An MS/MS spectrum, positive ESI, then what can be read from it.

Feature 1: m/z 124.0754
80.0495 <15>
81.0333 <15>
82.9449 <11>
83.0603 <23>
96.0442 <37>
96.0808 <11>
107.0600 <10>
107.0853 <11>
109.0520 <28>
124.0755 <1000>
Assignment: Precursor loses CO to 96.0808, C2H4 to 96.0442. C7H10NO+; most likely C7H9NO as [M+H]+. No structure assigned. Elutes at 448 s.

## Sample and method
Instrument: Q Exactive
Study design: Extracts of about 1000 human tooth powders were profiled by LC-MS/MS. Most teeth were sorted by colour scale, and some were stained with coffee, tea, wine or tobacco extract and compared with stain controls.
Extract: methanol-water (1:1)
Material: coffee stain extract
Run type: standard
Method: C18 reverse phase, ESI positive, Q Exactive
Data set: phase2 1000 teeth
Tags: Teeth, Stains
MassIVE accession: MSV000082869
